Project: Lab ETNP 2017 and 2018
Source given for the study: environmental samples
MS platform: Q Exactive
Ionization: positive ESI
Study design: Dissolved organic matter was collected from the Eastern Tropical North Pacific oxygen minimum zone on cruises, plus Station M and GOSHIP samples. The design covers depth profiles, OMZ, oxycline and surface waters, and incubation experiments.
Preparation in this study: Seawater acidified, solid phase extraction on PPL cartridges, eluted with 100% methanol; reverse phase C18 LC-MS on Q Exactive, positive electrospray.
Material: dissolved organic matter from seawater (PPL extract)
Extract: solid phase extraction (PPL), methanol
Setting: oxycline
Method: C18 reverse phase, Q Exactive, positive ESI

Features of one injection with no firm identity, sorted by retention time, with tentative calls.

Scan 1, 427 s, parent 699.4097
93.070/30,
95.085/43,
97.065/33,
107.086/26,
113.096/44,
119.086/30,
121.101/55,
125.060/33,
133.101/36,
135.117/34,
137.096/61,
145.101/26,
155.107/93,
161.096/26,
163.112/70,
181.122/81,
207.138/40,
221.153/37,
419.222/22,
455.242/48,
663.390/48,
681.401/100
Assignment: Tentative composition C40H59O10+. Estimated probability 0.89.
Assigned peaks: 93.070 C7H9+; 95.085 C7H11+; 97.065 C6H9O+; 107.086 C8H11+; 113.096 C7H13O+; 119.086 C9H11+; 121.101 C9H13+; 125.060 C7H9O2+; 133.101 C10H13+; 135.117 C10H15+; 137.096 C9H13O+; 145.101 C11H13+; 155.107 C9H15O2+; 161.096 C11H13O+; 163.112 C11H15O+; 181.122 C11H17O2+; 207.138 C13H19O2+; 221.153 C14H21O2+; 419.222 C27H31O4+; 455.242 C27H35O6+; 663.390 C40H55O8+ loss of 2 H2O; 681.401 C40H57O9+ loss of H2O

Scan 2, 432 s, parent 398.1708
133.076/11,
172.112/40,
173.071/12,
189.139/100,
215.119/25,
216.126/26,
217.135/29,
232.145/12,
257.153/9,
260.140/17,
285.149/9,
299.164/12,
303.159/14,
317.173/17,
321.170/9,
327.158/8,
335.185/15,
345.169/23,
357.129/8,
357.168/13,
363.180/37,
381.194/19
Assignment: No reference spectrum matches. Formula: undetermined. Low-mass fragments fit 172.112 C12H14N+, 133.076 C8H9N2+.

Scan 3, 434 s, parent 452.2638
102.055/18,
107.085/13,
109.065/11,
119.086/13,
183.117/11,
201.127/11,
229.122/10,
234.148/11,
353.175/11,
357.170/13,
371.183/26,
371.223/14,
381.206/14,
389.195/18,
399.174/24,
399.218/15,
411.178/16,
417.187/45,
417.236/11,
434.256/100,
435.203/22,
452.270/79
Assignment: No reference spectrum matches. Formula: undetermined. Low-mass fragments fit 119.086 C9H11+, 109.065 C7H9O+, 107.085 C8H11+, 102.055 C4H8NO2+.

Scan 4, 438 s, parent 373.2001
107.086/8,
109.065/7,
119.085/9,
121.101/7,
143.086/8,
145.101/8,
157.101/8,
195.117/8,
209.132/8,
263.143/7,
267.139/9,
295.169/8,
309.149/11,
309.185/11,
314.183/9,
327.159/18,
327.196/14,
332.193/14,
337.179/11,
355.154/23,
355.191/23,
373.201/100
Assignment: Ion formula C22H29O5+; adduct and structure open. Estimated probability 1.00.
Assigned peaks: 107.086 C8H11+; 109.065 C7H9O+; 119.085 C9H11+; 121.101 C9H13+; 143.086 C11H11+; 145.101 C11H13+; 157.101 C12H13+; 195.117 C15H15+ loss of C7H14O5; 209.132 C16H17+ loss of C6H12O5; 263.143 C19H19O+ loss of C3H10O4; 267.139 C18H19O2+ loss of C4H10O3; 295.169 C20H23O2+ loss of C2H6O3; 309.149 C20H21O3+ loss of C2H8O2; 309.185 C21H25O2+ loss of CH2O2 + H2O; 327.159 C20H23O4+ loss of C2H6O; 327.196 C21H27O3+ loss of CH2O2; 337.179 C22H25O3+ loss of 2 H2O; 355.191 C22H27O4+ loss of H2O; 373.201 C22H29O5+ precursor

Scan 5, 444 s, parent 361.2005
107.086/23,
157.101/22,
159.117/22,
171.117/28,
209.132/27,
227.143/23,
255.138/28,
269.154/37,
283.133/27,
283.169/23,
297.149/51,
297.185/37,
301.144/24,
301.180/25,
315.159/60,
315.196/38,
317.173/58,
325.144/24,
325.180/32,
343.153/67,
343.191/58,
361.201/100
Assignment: Ion formula C21H29O5+; adduct and structure open. Estimated probability 1.00.
Assigned peaks: 107.086 C8H11+; 157.101 C12H13+; 159.117 C12H15+; 171.117 C13H15+ loss of C8H14O5; 209.132 C16H17+ loss of C5H12O5; 227.143 C16H19O+ loss of C5H10O4; 255.138 C17H19O2+ loss of C4H10O3; 269.154 C18H21O2+ loss of C3H8O3; 283.133 C18H19O3+ loss of C3H10O2; 283.169 C19H23O2+ loss of C2H6O3; 297.149 C19H21O3+ loss of C2H8O2; 297.185 C20H25O2+ loss of CH2O2 + H2O; 301.144 C18H21O4+ loss of C3H8O; 301.180 C19H25O3+ loss of C2H4O2; 315.159 C19H23O4+ loss of C2H6O; 315.196 C20H27O3+ loss of CH2O2; 325.180 C21H25O3+ loss of 2 H2O; 343.191 C21H27O4+ loss of H2O; 361.201 C21H29O5+ precursor

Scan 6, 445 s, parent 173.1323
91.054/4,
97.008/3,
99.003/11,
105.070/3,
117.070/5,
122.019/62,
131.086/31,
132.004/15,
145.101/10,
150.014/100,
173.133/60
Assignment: Ion formula C13H17+; adduct and structure open. Much of the strong signal is not assigned to this ion.

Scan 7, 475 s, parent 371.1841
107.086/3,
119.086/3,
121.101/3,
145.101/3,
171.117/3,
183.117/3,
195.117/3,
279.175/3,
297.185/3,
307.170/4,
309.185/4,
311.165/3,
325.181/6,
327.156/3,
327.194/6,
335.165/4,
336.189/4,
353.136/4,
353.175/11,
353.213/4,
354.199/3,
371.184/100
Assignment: Tentative composition C22H27O5+. Estimated probability 0.54.
Assigned peaks: 107.086 C8H11+; 119.086 C9H11+; 121.101 C9H13+; 145.101 C11H13+; 171.117 C13H15+; 183.117 C14H15+ loss of C8H12O5; 195.117 C15H15+ loss of C7H12O5; 279.175 C20H23O+ loss of C2H4O4; 297.185 C20H25O2+ loss of C2H2O3; 307.170 C21H23O2+ loss of CH2O2 + H2O; 309.185 C21H25O2+ loss of CH2O3; 311.165 C20H23O3+ loss of C2H4O2; 325.181 C21H25O3+ loss of CH2O2; 335.165 C22H23O3+ loss of 2 H2O; 353.175 C22H25O4+ loss of H2O; 371.184 C22H27O5+ precursor

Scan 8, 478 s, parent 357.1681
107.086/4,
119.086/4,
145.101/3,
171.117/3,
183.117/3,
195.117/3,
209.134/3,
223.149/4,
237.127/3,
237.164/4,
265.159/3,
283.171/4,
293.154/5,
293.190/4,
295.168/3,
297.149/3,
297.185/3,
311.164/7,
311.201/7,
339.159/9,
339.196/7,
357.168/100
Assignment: Ion formula C19H26NaO5+; adduct and structure open. This ion alone may not settle the call. Estimated probability 0.95.
Assigned peaks: 107.086 C8H11+; 119.086 C9H11+; 145.101 C11H13+; 171.117 C13H15+ loss of C6H11NaO5; 183.117 C14H15+ loss of C5H11NaO5; 195.117 C15H15+ loss of C4H11NaO5; 223.149 C17H19+ loss of C2H7NaO5; 237.127 C17H17O+ loss of C2H9NaO4; 237.164 C18H21+ loss of CH5NaO5; 265.159 C19H21O+ loss of H5NaO4; 297.149 C19H21O3+ loss of H5NaO2; 357.168 C19H26NaO5+ precursor

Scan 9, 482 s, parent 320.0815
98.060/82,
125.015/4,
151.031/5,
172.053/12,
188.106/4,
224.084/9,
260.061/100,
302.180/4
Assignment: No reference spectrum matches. Formula: undetermined. Losses from the precursor: C2H4O2 to 260.061. Low-mass fragments fit 98.060 C5H8NO+.

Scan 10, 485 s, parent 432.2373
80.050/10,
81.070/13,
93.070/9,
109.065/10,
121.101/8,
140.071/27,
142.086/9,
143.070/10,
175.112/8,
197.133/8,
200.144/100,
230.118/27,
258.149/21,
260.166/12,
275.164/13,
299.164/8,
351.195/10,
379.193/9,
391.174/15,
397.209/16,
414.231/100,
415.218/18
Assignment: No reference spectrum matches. Formula: undetermined. Low-mass fragments fit 143.070 C7H11O3+, 142.086 C7H12NO2+, 140.071 C7H10NO2+, 121.101 C9H13+, 109.065 C7H9O+, 93.070 C7H9+, 81.070 C6H9+, 80.050 C5H6N+.

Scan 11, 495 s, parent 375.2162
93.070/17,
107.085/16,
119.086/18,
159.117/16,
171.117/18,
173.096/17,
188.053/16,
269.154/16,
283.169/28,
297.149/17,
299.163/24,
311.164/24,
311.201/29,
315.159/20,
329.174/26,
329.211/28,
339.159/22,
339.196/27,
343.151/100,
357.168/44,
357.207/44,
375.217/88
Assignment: Ion formula C22H31O5+; adduct and structure open. A better scan would help confirm this. Estimated probability 0.98.
Assigned peaks: 93.070 C7H9+; 107.085 C8H11+; 119.086 C9H11+; 159.117 C12H15+; 171.117 C13H15+; 173.096 C12H13O+; 269.154 C18H21O2+ loss of C4H10O3; 283.169 C19H23O2+ loss of C3H8O3; 297.149 C19H21O3+ loss of C3H10O2; 299.163 C19H23O3+ loss of C3H8O2; 311.164 C20H23O3+ loss of C2H8O2; 311.201 C21H27O2+ loss of CH2O2 + H2O; 315.159 C19H23O4+ loss of C3H8O; 329.174 C20H25O4+ loss of C2H6O; 329.211 C21H29O3+ loss of CH2O2; 339.196 C22H27O3+ loss of 2 H2O; 357.207 C22H29O4+ loss of H2O; 375.217 C22H31O5+ precursor

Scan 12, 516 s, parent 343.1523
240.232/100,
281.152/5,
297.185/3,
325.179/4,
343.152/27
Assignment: Tentative composition C18H24NaO5+. This ion alone may not settle the call. Much of the strong signal is not assigned to this ion.

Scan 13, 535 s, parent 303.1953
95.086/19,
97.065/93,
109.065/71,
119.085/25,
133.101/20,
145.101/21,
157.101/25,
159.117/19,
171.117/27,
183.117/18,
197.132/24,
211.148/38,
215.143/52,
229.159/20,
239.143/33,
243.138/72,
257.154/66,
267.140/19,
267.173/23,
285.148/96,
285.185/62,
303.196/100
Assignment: Ion formula C19H27O3+; adduct and structure open. Estimated probability 1.00.
Assigned peaks: 95.086 C7H11+; 97.065 C6H9O+; 109.065 C7H9O+ loss of C12H18O2; 119.085 C9H11+ loss of C10H16O3; 133.101 C10H13+ loss of C9H14O3; 145.101 C11H13+ loss of C8H14O3; 157.101 C12H13+ loss of C7H14O3; 159.117 C12H15+ loss of C7H12O3; 171.117 C13H15+ loss of C6H12O3; 183.117 C14H15+ loss of C5H12O3; 197.132 C15H17+ loss of C4H10O3; 211.148 C16H19+ loss of C3H8O3; 215.143 C15H19O+ loss of C4H8O2; 229.159 C16H21O+ loss of C3H6O2; 239.143 C17H19O+ loss of C2H8O2; 243.138 C16H19O2+ loss of C3H8O; 257.154 C17H21O2+ loss of C2H6O; 285.185 C19H25O2+ loss of H2O; 303.196 C19H27O3+ precursor

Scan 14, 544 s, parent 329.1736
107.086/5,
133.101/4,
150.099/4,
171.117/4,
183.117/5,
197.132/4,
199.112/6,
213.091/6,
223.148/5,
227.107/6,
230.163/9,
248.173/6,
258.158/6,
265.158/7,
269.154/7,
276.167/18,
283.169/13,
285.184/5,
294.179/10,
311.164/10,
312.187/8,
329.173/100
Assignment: Ion formula C20H25O4+; adduct and structure open. Estimated probability 1.00.
Assigned peaks: 107.086 C8H11+; 133.101 C10H13+ loss of C10H12O4; 171.117 C13H15+ loss of C7H10O4; 183.117 C14H15+ loss of C6H10O4; 197.132 C15H17+ loss of C5H8O4; 199.112 C14H15O+ loss of C6H10O3; 213.091 C14H13O2+ loss of C6H12O2; 223.148 C17H19+ loss of C3H6O4; 227.107 C15H15O2+ loss of C5H10O2; 265.158 C19H21O+ loss of CH2O2 + H2O; 269.154 C18H21O2+ loss of C2H4O2; 283.169 C19H23O2+ loss of CH2O2; 311.164 C20H23O3+ loss of H2O; 329.173 C20H25O4+ precursor

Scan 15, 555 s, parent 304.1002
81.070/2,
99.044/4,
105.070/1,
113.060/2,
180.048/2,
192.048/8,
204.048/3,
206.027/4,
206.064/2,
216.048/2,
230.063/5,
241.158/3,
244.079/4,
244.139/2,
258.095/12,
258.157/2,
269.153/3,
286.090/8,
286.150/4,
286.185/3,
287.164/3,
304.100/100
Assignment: Ion C16H18NO3S+, likely [M+H]+ of C16H17NO3S; structure open. Estimated probability 0.78.
Chance of each structure for C16H17NO3S [M+H]+: 2-(2-phenoxy-1,3-thiazol-4-yl)cyclohexane-1-carboxylic acid, O=C(O)C1CCCCC1c1csc(Oc2ccccc2)n1: 19%; Cc1cc(C=O)c(C)n1-c1sc2c(c1C(=O)O)CCCC2: 16%; CCOc1ccc2nc(C3CC=CCC3C(=O)O)sc2c1: 8%; other: 57%
Assigned peaks: 81.070 C6H9+; 99.044 C5H7O2+; 105.070 C8H9+ loss of C8H9NO3S; 113.060 C6H9O2+ loss of C10H9NOS; 180.048 C9H10NOS+ loss of C7H8O2; 192.048 C10H10NOS+ loss of C6H8O2; 204.048 C11H10NOS+ loss of C5H8O2; 206.027 C10H8NO2S+ loss of C6H10O; 206.064 C11H12NOS+ loss of C5H6O2; 216.048 C12H10NOS+ loss of C4H8O2; 230.063 C13H12NOS+ loss of C3H6O2; 244.079 C14H14NOS+ loss of C2H4O2; 258.095 C15H16NOS+ loss of CH2O2; 286.090 C16H16NO2S+ loss of H2O; 304.100 C16H18NO3S+ precursor

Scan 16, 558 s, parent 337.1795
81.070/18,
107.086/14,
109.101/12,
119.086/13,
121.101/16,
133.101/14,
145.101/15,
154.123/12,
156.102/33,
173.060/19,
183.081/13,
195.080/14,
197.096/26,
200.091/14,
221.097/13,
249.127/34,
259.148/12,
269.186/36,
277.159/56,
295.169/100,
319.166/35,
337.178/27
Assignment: Tentative composition C22H25O3+. Estimated probability 0.72.
Assigned peaks: 81.070 C6H9+; 107.086 C8H11+; 109.101 C8H13+; 119.086 C9H11+; 121.101 C9H13+; 133.101 C10H13+; 145.101 C11H13+ loss of C11H12O3; 173.060 C11H9O2+ loss of C11H16O; 183.081 C13H11O+ loss of C9H14O2; 195.080 C14H11O+ loss of C8H14O2; 197.096 C14H13O+ loss of C8H12O2; 249.127 C18H17O+ loss of C4H8O2; 259.148 C20H19+ loss of C2H6O3; 277.159 C20H21O+ loss of C2H4O2; 295.169 C20H23O2+ loss of C2H2O; 337.178 C22H25O3+ precursor

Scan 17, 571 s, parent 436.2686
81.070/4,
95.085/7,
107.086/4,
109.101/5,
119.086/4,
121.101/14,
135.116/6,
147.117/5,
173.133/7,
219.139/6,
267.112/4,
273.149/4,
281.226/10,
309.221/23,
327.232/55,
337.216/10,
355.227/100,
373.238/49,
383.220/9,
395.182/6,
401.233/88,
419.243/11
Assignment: Tentatively CC(C)C1=CC23CCC4C(C)(C(=O)O)CCCC4(C)C2CC1C(C(=O)O)C3C(=O)O or a related isomer (C24H34O6, [M+NH4]+). Estimated probability 0.51.
Chance of each structure for C24H34O6 [M+NH4]+: CC(C)C1=CC23CCC4C(C)(C(=O)O)CCCC4(C)C2CC1C(C(=O)O)C3C(=O)O: 36%; CC(C)C1=CC23CCC4C(C)(C(=O)O)CCCC4(C)C2CC1C(OC=O)C3C(=O)O: 6%; CC(C)C12C=C3C(CC4C(C)(C(=O)O)CCCC4(C)C3CC1)C(C(=O)O)C2C(=O)O: 4%; other: 54%
Assigned peaks: 81.070 C6H9+; 95.085 C7H11+; 109.101 C8H13+; 119.086 C9H11+; 121.101 C9H13+; 135.116 C10H15+; 147.117 C11H15+; 173.133 C13H17+; 219.139 C14H19O2+; 281.226 C21H29+ loss of C3H9NO6; 309.221 C22H29O+ loss of C2H9NO5; 327.232 C22H31O2+ loss of C2H7NO4; 337.216 C23H29O2+ loss of CH9NO4; 355.227 C23H31O3+ loss of CH7NO3; 373.238 C23H33O4+ loss of CH5NO2; 383.220 C24H31O4+ loss of 2 H2O + NH3; 401.233 C24H33O5+ loss of H2O + NH3; 419.243 C24H35O6+ loss of NH3

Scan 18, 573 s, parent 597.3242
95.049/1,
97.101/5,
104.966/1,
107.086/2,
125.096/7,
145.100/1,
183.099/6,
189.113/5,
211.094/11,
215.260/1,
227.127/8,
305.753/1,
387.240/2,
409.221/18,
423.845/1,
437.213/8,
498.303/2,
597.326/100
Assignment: Tentative composition C29H50NaO11+.
Assigned peaks: 95.049 C6H7O+; 97.101 C7H13+; 107.086 C8H11+; 125.096 C8H13O+; 145.100 C11H13+; 183.099 C8H16NaO3+; 189.113 C9H17O4+; 211.094 C9H16NaO4+; 227.127 C12H19O4+; 437.213 C21H34NaO8+ loss of C8H16O3; 597.326 C29H50NaO11+ precursor

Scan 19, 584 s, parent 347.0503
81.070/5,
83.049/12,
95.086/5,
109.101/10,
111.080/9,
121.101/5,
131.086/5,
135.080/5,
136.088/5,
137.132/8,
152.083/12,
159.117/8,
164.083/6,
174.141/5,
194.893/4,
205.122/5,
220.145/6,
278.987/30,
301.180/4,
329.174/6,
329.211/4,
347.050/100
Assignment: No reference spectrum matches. Ranked ion formulas (unconfirmed): C11H17NaO9P+ (69% of fragment height); C18H16ClO3S+ (69% of fragment height). Losses from the precursor: C5H8 to 278.987. Low-mass fragments fit 137.132 C10H17+, 135.080 C9H11O+, 131.086 C10H11+, 121.101 C9H13+, 111.080 C7H11O+, 109.101 C8H13+, 95.086 C7H11+, 83.049 C5H7O+, 81.070 C6H9+.

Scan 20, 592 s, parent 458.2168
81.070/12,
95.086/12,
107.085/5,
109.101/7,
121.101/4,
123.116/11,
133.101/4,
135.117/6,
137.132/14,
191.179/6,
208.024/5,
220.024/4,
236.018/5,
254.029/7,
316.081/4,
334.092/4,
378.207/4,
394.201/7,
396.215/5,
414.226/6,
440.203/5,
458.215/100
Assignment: Tentatively Thallusin, CC1(C)CCCC2(C)C1CCC1(C)OC(C(=O)O)=C(c3ccc(C(=O)O)nc3C(=O)O)CC12 or a related isomer (C25H31NO7, [M+H]+). Estimated probability 0.52.
Chance of each structure for C25H31NO7 [M+H]+: Thallusin, CC1(C)CCCC2(C)C1CCC1(C)OC(C(=O)O)=C(c3ccc(C(=O)O)nc3C(=O)O)CC12: 34%; CC1(C)CCCC2(C)C1CCC1(C)OCC(=C(C(=O)O)c3ccc(C(=O)O)nc3C(=O)O)C12: 7%; CC1(C)CCCC2(C)C1CCC1(C)OC(=C(C(=O)O)c3ccc(C(=O)O)nc3C(=O)O)CC12: 6%; other: 53%
Assigned peaks: 81.070 C6H9+; 95.086 C7H11+; 107.085 C8H11+; 109.101 C8H13+; 121.101 C9H13+; 123.116 C9H15+; 133.101 C10H13+; 135.117 C10H15+; 137.132 C10H17+; 191.179 C14H23+; 208.024 C9H6NO5+; 220.024 C10H6NO5+; 254.029 C10H8NO7+; 316.081 C16H14NO6+ loss of C9H18O; 334.092 C16H16NO7+ loss of C9H16; 378.207 C24H28NO3+ loss of CH4O4; 394.201 C24H28NO4+ loss of CH2O2 + H2O; 396.215 C24H30NO4+ loss of CH2O3; 414.226 C24H32NO5+ loss of CO2; 458.215 C25H32NO7+ precursor

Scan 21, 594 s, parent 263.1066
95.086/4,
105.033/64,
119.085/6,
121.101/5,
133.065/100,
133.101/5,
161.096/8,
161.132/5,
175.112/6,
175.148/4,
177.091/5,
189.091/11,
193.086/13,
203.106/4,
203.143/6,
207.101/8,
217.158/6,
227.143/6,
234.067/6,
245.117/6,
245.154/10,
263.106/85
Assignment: Tentative composition C18H15O2+. Possibly formed in the source. Estimated probability 0.72.
Assigned peaks: 105.033 C7H5O+ loss of C11H10O; 133.065 C9H9O+ loss of C9H6O; 263.106 C18H15O2+ precursor

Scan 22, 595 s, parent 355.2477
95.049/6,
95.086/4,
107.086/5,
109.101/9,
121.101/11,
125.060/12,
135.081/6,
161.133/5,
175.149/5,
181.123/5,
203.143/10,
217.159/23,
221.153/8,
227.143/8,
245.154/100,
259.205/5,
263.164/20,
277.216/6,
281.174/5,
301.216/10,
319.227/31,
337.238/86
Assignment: Ion C20H35O5+, likely [M+H]+ of C20H34O5; structure open. Much of the strong signal is not assigned to this ion.
